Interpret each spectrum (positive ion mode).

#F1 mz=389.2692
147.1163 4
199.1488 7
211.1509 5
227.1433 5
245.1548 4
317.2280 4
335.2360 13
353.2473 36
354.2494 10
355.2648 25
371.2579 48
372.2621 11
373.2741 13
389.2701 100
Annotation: Losses from the precursor: 2 H2O to 353.2473, 3 H2O to 335.2360. Small ions: 147.1163 C11H15+. RT 4.9 min.

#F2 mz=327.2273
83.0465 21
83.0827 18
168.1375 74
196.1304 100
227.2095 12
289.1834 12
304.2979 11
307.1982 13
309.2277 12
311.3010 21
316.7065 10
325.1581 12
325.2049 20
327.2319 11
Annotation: Tentative composition C17H31N2O4+. This scan alone may not settle the call. Some main peaks are unassigned, so the spectrum may be mixed. RT 4.9 min.

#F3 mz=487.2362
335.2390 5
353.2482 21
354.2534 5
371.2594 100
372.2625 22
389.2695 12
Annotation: C24H39O8S+; most likely C24H38O8S as [M+H]+. No structure assigned. Class: Steroids and steroid derivatives. Estimated probability 0.79. RT 4.7 min.
Peaks: 335.2390 C21H35OS+ loss of C3H4O7 | 353.2482 C21H37O2S+ loss of C3H2O6 | 371.2594 C21H39O3S+ loss of C3O5
Structure candidates for C24H38O8S [M+H]+, most likely first: 0.32 CC(CCC(=O)O)C1CCC2C3C(OS(=O)(=O)O)CC4CC(=O)CCC4(C)C3CC(O)C12C | 0.04 CC(CCC(=O)O)C1CCC2C3C(O)CC4CC(=O)CCC4(C)C3CC(OS(=O)(=O)O)C12C (in silico) | 0.03 CC(CCC(=O)O)C1CCC2C3C(O)C=C4CC(OS(=O)(=O)O)CCC4(C)C3CC(O)C12C (in silico) | 0.61 not listed

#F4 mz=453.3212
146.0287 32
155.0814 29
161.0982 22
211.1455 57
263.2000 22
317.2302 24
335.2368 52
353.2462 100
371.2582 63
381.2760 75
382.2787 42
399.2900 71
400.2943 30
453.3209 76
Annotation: C26H45O6+; most likely C26H44O6 as [M+H]+. No structure assigned. RT 4.9 min.

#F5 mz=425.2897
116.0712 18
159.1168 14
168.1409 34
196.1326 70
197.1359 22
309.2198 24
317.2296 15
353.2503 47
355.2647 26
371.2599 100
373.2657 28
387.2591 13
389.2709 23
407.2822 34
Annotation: Ion formula C24H41O6+; adduct and structure open. RT 4.8 min.

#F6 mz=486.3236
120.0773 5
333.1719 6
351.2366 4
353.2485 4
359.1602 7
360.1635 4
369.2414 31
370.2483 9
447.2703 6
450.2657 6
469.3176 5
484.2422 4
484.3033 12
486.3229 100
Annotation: Not annotated. RT 4.6 min.

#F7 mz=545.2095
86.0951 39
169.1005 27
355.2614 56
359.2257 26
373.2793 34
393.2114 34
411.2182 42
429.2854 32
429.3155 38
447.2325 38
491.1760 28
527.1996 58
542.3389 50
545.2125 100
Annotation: Losses from the precursor: 3 H2O to 491.1760. Small ions: 169.1005 C13H13+. RT 4.8 min.

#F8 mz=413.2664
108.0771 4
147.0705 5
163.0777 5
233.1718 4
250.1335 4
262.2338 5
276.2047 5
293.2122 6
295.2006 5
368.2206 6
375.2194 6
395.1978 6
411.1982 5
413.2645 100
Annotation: Tentative composition C24H38NaO4+. This scan alone may not settle the call. RT 4.8 min.

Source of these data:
Organism: Mus musculus
Mass spectrometer: maXis
Study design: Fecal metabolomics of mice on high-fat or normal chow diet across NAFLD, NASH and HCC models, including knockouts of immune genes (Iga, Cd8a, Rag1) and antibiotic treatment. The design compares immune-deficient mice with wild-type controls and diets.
Strain: C57Bl/6
Time: 11 months
Genotype: Iga knockout
Treatment: high-fat diet
Method: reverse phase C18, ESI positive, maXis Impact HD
Material: feces
Extract: ethanol-water (9:1)
Antibiotics: none
Health: NASH, HCC, no IgA
Project: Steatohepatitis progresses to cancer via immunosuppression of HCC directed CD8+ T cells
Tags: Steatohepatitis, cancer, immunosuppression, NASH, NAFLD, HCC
